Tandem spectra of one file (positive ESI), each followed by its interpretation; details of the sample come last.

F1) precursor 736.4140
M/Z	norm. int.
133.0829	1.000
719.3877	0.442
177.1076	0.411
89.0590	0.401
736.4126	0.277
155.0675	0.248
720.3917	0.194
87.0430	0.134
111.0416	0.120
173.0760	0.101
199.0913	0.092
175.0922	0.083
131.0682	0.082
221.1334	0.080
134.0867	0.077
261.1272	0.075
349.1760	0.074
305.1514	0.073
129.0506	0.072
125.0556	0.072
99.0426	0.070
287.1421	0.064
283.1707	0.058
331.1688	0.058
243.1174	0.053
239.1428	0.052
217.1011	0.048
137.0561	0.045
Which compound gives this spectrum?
Losses from the precursor: NH3 to 719.3877. By mass alone: 89.0590 C4H9O2+, 87.0430 C4H7O2+. Retention time: 4.0 min.

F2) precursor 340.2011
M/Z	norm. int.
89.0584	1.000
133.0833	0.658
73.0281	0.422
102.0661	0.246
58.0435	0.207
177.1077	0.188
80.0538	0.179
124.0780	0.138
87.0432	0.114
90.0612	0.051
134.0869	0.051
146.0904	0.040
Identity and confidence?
By mass alone: 87.0432 C4H7O2+, 73.0281 C3H5O2+. Retention time: 4.1 min.

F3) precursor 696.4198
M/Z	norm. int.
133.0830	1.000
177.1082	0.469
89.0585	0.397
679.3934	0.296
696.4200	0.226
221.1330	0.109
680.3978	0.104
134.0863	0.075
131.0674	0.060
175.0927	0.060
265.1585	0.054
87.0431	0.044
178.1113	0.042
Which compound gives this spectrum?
Losses from the precursor: NH3 to 679.3934. By mass alone: 89.0585 C4H9O2+. Retention time: 4.1 min.

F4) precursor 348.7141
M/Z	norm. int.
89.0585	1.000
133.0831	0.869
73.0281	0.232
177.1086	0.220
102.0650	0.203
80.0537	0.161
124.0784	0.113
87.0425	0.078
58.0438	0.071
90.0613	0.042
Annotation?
By mass alone: 102.0650 C3H8N3O+, 89.0585 C4H9O2+, 73.0281 C3H5O2+. Retention time: 4.1 min.

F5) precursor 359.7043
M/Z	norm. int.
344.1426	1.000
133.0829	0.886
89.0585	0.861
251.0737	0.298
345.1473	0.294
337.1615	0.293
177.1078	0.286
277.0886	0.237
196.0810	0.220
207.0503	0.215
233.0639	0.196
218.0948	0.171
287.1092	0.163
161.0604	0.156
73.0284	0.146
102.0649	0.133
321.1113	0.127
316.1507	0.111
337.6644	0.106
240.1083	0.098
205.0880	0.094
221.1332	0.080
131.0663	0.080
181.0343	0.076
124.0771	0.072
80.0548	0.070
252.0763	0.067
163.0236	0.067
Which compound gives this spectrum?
By mass alone: 102.0649 C3H8N3O+, 89.0585 C4H9O2+, 73.0284 C3H5O2+. Retention time: 4.1 min.

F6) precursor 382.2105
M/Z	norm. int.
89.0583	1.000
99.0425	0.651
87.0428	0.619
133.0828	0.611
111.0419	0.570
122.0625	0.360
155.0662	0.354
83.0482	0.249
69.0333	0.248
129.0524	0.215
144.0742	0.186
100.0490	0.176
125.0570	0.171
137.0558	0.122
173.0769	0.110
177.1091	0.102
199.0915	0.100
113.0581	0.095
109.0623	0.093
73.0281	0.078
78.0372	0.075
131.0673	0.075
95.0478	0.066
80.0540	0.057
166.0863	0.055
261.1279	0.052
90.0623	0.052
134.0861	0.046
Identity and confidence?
By mass alone: 87.0428 C4H7O2+, 73.0281 C3H5O2+. Retention time: 4.1 min.

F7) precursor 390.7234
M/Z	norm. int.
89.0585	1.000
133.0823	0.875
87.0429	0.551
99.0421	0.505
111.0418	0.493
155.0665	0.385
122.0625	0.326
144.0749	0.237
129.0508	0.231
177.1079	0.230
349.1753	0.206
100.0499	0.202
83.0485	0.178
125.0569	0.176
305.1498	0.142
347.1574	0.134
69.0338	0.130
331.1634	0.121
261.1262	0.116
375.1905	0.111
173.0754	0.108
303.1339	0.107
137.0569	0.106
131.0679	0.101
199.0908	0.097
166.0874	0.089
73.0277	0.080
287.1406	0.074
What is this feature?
By mass alone: 89.0585 C4H9O2+, 87.0429 C4H7O2+, 73.0277 C3H5O2+. Retention time: 4.1 min.

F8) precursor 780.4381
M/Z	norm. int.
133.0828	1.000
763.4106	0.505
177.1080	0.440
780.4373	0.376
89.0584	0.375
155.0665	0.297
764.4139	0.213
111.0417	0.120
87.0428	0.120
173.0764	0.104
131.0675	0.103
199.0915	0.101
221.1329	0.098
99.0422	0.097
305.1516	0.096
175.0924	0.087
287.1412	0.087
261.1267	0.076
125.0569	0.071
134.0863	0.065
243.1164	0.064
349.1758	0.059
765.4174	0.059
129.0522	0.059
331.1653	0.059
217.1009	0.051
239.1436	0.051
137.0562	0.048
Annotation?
Losses from the precursor: NH3 to 763.4106. By mass alone: 89.0584 C4H9O2+, 87.0428 C4H7O2+. Retention time: 4.1 min.

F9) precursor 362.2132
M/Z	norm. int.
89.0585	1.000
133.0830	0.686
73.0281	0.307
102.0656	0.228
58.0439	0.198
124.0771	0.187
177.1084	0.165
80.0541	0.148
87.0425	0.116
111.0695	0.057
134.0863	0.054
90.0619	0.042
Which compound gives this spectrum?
By mass alone: 89.0585 C4H9O2+, 73.0281 C3H5O2+. Retention time: 4.1 min.

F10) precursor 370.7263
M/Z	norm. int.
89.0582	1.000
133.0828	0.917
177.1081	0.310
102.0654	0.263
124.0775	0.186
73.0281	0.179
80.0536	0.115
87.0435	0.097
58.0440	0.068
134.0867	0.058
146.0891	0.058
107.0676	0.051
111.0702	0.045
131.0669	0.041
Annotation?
By mass alone: 124.0775 C7H10NO+, 102.0654 C3H8N3O+, 87.0435 C4H7O2+, 73.0281 C3H5O2+. Retention time: 4.1 min.

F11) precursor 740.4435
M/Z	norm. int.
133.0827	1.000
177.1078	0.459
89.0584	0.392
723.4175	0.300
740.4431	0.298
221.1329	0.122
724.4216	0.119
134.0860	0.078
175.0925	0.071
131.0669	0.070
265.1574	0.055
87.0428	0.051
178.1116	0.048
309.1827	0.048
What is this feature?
Losses from the precursor: NH3 to 723.4175. By mass alone: 89.0584 C4H9O2+, 87.0428 C4H7O2+. Retention time: 4.1 min.

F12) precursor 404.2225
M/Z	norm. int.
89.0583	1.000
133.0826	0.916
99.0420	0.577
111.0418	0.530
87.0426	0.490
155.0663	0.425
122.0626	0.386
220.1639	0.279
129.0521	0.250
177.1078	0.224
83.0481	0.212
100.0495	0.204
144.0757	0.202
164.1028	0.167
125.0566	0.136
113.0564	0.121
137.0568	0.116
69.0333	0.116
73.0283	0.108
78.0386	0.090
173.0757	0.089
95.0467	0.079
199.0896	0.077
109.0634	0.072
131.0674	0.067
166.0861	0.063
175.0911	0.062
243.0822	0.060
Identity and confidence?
By mass alone: 100.0495 C3H6N3O+, 73.0283 C3H5O2+. Retention time: 4.1 min.

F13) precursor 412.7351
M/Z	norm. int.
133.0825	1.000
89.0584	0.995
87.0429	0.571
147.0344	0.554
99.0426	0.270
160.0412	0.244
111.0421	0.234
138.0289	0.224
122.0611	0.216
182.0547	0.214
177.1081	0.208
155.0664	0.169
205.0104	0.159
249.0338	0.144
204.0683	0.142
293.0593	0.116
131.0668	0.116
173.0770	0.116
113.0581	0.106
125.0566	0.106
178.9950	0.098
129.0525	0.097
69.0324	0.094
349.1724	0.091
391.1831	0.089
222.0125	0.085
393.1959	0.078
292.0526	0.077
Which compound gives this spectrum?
By mass alone: 138.0289 C5H4N3O2+, 87.0429 C4H7O2+. Retention time: 4.2 min.

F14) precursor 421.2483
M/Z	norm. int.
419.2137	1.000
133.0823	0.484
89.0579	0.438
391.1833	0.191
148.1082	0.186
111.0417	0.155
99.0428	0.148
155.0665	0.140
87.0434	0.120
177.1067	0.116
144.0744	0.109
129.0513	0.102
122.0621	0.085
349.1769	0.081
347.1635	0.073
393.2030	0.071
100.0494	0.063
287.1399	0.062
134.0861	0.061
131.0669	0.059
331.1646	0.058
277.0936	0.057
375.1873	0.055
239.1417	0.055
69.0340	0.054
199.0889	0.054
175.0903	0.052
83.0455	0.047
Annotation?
By mass alone: 100.0494 C3H6N3O+, 87.0434 C4H7O2+. Retention time: 4.2 min.

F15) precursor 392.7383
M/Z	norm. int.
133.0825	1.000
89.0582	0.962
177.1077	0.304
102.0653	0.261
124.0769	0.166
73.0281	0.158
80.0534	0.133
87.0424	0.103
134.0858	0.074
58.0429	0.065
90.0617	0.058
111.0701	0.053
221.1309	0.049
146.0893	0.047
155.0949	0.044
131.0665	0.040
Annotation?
By mass alone: 102.0653 C3H8N3O+, 73.0281 C3H5O2+. Retention time: 4.2 min.

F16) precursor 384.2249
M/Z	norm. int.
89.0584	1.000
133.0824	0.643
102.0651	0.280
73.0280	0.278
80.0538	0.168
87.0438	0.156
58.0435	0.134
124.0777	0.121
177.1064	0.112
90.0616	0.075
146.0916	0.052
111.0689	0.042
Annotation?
By mass alone: 146.0916 C5H12N3O2+, 124.0777 C7H10NO+, 102.0651 C3H8N3O+, 89.0584 C4H9O2+, 87.0438 C4H7O2+, 73.0280 C3H5O2+. Retention time: 4.2 min.

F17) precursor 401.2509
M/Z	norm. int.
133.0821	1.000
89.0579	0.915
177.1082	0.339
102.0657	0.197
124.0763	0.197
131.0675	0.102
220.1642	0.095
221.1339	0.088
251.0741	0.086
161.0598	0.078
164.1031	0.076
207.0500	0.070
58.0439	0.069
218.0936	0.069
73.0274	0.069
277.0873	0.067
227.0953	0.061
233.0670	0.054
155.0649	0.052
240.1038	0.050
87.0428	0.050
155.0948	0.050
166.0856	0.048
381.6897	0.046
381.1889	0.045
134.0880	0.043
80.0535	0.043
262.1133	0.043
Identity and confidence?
By mass alone: 87.0428 C4H7O2+, 73.0274 C3H5O2+. Retention time: 4.2 min.

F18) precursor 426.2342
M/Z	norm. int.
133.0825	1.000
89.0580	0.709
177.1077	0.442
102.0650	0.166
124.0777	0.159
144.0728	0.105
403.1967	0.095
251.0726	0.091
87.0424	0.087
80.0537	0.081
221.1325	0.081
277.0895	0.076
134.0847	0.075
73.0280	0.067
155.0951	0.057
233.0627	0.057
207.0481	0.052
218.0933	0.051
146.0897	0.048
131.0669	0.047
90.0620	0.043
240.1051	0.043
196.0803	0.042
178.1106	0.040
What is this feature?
By mass alone: 124.0777 C7H10NO+, 102.0650 C3H8N3O+, 73.0280 C3H5O2+. Retention time: 4.2 min.

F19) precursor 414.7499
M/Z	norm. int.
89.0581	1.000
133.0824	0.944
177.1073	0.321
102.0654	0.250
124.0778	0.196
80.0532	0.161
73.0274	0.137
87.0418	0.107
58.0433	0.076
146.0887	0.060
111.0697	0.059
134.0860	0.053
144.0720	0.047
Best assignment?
By mass alone: 102.0654 C3H8N3O+, 73.0274 C3H5O2+. Retention time: 4.2 min.

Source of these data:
Source given for the study: food metagenome
Instrument: maXis
Method: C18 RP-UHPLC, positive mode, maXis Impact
Extract: ethanol
Project: GFOP - Food - Plate8 normalLQ
Tags: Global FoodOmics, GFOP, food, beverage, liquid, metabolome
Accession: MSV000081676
